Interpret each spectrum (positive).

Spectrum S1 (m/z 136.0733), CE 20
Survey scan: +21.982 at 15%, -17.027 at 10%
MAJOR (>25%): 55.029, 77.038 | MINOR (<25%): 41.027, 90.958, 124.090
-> Best ion formula, uncertain: C8H10NO+. This scan alone may not settle the call. Estimated probability 0.76. Retention 4.1 min.
Peaks:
- 77.038 C6H5+ (C2H5NO lost)

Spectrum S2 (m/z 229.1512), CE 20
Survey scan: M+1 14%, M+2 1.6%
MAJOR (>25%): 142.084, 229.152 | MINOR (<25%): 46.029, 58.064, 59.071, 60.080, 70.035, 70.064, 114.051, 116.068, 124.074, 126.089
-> Tentatively Tmap, CC(C(=O)N1CCCC1C(=O)[O-])[N+](C)(C)C (C11H21N2O3, [M]+). Estimated probability 0.69. Retention 4.1 min.
Peaks:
- 229.152 C11H21N2O3+ precursor
- 142.084 C7H12NO2+ (C4H9NO lost)
- 124.074 C7H10NO+
- 116.068 C5H10NO2+
- 70.064 C4H8N+
- 60.080 C3H10N+
- 58.064 C3H8N+
- 46.029 CH4NO+
Ranked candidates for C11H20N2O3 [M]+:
- 0.69 Tmap, CC(C(=O)N1CCCC1C(=O)[O-])[N+](C)(C)C
- 0.31 none of these

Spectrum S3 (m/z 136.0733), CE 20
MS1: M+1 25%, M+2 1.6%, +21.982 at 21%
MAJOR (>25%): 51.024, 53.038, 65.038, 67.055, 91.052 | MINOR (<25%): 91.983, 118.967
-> Mass differences fit CH3NO to 91.052. By mass alone: 67.055 C5H7+. Retention 4.1 min.

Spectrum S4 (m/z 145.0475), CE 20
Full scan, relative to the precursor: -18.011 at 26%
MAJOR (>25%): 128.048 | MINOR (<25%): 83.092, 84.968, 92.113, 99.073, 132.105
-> Best ion formula, uncertain: C6H9O4+. This scan alone may not settle the call. Much of the strong signal is not assigned to this ion. Retention 4.0 min.

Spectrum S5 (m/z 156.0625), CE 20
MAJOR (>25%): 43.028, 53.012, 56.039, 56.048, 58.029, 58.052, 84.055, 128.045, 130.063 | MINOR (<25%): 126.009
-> By mass alone: 58.029 C2H4NO+, 56.048 C3H6N+. Retention 4.1 min.

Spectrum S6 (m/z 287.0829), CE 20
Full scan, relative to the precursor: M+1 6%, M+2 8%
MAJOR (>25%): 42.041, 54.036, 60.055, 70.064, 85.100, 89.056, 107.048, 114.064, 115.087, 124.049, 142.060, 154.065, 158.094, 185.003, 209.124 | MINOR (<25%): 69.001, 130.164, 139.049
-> By mass alone: 115.087 C5H11N2O+, 85.100 C6H13+, 70.064 C4H8N+. Often a marker: 70.064 (proline immonium); isomers are possible. Retention 4.1 min.

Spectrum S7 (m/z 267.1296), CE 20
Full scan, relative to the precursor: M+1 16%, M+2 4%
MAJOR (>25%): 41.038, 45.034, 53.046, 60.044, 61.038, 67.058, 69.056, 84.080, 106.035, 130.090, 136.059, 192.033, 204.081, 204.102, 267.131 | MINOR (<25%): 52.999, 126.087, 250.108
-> By mass alone: 84.080 C5H10N+, 60.044 C2H6NO+, 45.034 C2H5O+, 41.038 C3H5+. Often a marker: 84.080 (lysine or pipecolate immonium); isomers are possible. Retention 4.1 min.

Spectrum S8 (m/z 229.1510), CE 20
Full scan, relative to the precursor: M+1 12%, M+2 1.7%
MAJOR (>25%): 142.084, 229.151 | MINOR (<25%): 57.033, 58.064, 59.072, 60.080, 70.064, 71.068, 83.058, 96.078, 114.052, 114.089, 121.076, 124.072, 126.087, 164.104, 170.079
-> Best ion formula, uncertain: C11H21N2O3+. Estimated probability 0.65. Retention 4.1 min.
Peaks:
- 170.079 C8H12NO3+ (C3H9N lost)
- 142.084 C7H12NO2+ (C4H9NO lost)
- 121.076 C7H9N2+
- 114.089 C6H12NO+
- 96.078 C6H10N+
- 70.064 C4H8N+
- 60.080 C3H10N+
- 58.064 C3H8N+
- 57.033 C3H5O+

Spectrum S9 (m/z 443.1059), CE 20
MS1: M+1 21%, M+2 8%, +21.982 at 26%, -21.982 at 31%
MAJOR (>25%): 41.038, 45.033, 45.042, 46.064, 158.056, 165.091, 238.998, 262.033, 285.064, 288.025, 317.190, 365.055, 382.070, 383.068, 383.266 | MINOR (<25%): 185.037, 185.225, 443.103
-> By mass alone: 46.064 C2H8N+, 45.033 C2H5O+, 41.038 C3H5+. Retention 4.1 min.

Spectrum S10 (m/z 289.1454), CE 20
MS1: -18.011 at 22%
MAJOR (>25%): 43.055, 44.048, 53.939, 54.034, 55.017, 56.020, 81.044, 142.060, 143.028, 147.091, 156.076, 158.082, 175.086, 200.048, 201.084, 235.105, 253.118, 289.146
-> By mass alone: 55.017 C3H3O+, 54.034 C3H4N+, 44.048 C2H6N+, 43.055 C3H7+. Retention 4.0 min.

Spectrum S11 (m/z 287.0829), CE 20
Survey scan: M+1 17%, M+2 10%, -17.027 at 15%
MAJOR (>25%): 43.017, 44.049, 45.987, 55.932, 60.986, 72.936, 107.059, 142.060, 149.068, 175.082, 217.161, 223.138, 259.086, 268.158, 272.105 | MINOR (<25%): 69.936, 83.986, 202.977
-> Mass differences fit CO to 259.086. By mass alone: 44.049 C2H6N+, 43.017 C2H3O+. Retention 4.1 min.

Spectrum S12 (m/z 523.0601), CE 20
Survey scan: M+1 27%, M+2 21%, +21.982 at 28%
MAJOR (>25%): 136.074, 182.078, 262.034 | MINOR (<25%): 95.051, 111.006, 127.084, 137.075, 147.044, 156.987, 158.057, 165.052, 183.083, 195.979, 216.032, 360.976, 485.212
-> Ion formula C18H23N2O12S2+; adduct and structure open. This scan alone may not settle the call. Estimated probability 0.97. Retention 4.0 min.
Peaks:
- 360.976 C11H9N2O8S2+
- 147.044 C9H7O2+
- 136.074 C8H10NO+
- 111.006 C5H3O3+
Ranked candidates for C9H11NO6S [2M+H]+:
- 0.30 tyrosine O-sulfate, NC(Cc1ccc(OS(=O)(=O)O)cc1)C(=O)O
- 0.70 none of these

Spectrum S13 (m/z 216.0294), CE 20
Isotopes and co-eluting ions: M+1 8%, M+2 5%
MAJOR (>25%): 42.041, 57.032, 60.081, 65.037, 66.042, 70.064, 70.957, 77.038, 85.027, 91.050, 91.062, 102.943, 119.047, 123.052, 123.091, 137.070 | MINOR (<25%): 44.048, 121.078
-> By mass alone: 70.064 C4H8N+, 57.032 C3H5O+, 44.048 C2H6N+. Often a marker: 70.064 (proline immonium); isomers are possible. Retention 4.0 min.

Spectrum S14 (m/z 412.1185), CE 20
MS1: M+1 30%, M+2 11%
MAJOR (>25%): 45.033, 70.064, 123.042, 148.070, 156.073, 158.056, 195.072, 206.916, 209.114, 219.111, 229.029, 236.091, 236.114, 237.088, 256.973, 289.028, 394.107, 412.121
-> Mass differences fit H2O to 394.107, C6H8O6 to 236.091. By mass alone: 70.064 C4H8N+, 45.033 C2H5O+. Often a marker: 70.064 (proline immonium); isomers are possible. Tentative formulas, best first: C13H22N3O12+ 0.14. Retention 4.1 min.

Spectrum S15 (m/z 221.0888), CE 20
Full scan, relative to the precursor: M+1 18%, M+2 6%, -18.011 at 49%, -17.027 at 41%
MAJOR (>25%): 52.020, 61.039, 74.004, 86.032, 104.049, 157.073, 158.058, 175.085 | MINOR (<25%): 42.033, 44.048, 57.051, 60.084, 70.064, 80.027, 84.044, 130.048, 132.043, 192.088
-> Ion C11H13N2O3+, likely [M+H]+ of C11H12N2O3; structure open. Likely class: Indoles and derivatives. This scan alone may not settle the call. Estimated probability 0.89. Retention 4.1 min.
Peaks:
- 175.085 C10H11N2O+ (CH2O2 lost)
- 158.058 C10H8NO+ (CH5NO2 lost)
- 132.043 C8H6NO+ (C3H7NO2 lost)
- 130.048 C5H8NO3+ (C6H5N lost)
- 104.049 C7H6N+
- 84.044 C4H6NO+
- 70.064 C4H8N+
- 52.020 C3H2N+
- 44.048 C2H6N+
- 42.033 C2H4N+
Ranked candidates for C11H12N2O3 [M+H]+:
- 0.31 Oxindolylalanine, NC(CC1C(=O)Nc2ccccc21)C(=O)O
- 0.04 2-amino-3-(3-hydroxyindol-3-yl)propanoic acid, NC(CC1(O)C=Nc2ccccc21)C(=O)O
- 0.03 2-(3-amino-2-oxo-3,4-dihydro-1H-quinolin-4-yl)acetic acid, NC1C(=O)Nc2ccccc2C1CC(=O)O
- 0.62 none of these

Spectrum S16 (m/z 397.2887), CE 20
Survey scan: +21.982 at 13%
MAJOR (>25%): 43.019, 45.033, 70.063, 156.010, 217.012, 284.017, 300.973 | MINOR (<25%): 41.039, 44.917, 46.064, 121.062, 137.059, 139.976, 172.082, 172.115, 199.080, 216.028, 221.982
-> By mass alone: 70.063 C4H8N+, 46.064 C2H8N+, 45.033 C2H5O+, 43.019 C2H3O+, 41.039 C3H5+. Often a marker: 70.063 (proline immonium); isomers are possible. Retention 4.0 min.

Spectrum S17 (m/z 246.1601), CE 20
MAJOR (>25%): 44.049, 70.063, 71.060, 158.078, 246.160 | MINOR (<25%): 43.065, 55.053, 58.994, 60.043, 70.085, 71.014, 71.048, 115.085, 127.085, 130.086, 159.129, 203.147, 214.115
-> By mass alone: 115.085 C5H11N2O+, 71.060 C3H7N2+, 70.063 C4H8N+, 60.043 C2H6NO+, 55.053 C4H7+, 44.049 C2H6N+. Often a marker: 70.063 (proline immonium); isomers are possible. Retention 4.0 min.

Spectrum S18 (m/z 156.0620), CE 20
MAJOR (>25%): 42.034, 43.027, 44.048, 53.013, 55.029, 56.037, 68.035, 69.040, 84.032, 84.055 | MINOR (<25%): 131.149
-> By mass alone: 44.048 C2H6N+, 42.034 C2H4N+. Retention 4.1 min.

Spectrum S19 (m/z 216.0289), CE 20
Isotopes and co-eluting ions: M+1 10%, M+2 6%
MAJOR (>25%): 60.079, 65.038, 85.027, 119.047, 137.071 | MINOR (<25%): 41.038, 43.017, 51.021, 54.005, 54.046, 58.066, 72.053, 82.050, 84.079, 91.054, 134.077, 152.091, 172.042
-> By mass alone: 58.066 C3H8N+, 43.017 C2H3O+. Retention 4.0 min.

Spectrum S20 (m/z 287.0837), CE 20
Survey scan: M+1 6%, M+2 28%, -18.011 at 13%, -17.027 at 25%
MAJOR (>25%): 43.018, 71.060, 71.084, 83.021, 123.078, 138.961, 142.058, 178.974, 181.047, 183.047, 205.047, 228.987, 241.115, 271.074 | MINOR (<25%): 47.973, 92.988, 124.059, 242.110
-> By mass alone: 142.058 C5H8N3O2+, 71.084 C5H11+, 71.060 C3H7N2+, 43.018 C2H3O+. Retention 4.0 min.

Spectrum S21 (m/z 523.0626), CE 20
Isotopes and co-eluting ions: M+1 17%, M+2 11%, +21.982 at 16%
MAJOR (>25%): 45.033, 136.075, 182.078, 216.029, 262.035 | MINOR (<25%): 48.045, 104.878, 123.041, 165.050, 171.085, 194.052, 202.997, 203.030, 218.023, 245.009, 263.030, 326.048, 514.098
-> Ion formula C18H23N2O12S2+; adduct and structure open. This scan alone may not settle the call. Estimated probability 0.97. Retention 4.1 min.
Peaks:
- 136.075 C8H10NO+
- 123.041 C2H7N2O4+
- 48.045 CH6NO+
- 45.033 C2H5O+

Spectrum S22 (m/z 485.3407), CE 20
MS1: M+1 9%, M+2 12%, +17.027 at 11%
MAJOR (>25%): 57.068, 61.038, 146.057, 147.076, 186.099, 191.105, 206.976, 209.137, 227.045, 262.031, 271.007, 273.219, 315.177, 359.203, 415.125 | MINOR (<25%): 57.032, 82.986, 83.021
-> By mass alone: 57.068 C4H9+, 57.032 C3H5O+. Retention 4.1 min.

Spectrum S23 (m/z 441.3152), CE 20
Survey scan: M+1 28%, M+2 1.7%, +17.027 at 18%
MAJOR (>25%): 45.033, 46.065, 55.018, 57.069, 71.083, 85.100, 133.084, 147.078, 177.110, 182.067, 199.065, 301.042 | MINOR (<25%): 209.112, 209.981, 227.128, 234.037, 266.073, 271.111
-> By mass alone: 85.100 C6H13+, 57.069 C4H9+, 55.018 C3H3O+, 46.065 C2H8N+, 45.033 C2H5O+. Retention 4.0 min.

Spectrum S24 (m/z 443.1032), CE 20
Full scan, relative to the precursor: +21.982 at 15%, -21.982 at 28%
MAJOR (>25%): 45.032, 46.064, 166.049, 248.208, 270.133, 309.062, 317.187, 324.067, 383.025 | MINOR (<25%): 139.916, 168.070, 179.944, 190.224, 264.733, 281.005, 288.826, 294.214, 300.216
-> By mass alone: 46.064 C2H8N+, 45.032 C2H5O+. Retention 4.1 min.

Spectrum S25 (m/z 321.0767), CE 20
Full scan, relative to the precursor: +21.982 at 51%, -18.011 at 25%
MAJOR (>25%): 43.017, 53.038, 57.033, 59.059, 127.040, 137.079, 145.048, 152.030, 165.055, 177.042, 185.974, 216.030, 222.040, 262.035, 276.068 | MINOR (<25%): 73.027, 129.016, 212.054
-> Best ion formula, uncertain: C12H17O10+. This scan alone may not settle the call. Estimated probability 0.87. Retention 4.1 min.
Peaks:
- 165.055 C9H9O3+
- 145.048 C6H9O4+
- 137.079 C5H13O4+
- 127.040 C6H7O3+
- 73.027 C3H5O2+
- 57.033 C3H5O+
- 53.038 C4H5+
- 43.017 C2H3O+

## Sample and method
Species: Homo sapiens
Acquired on: Bruker TIMS tof MS
Extract: untreated raw urine
Material: urine
Run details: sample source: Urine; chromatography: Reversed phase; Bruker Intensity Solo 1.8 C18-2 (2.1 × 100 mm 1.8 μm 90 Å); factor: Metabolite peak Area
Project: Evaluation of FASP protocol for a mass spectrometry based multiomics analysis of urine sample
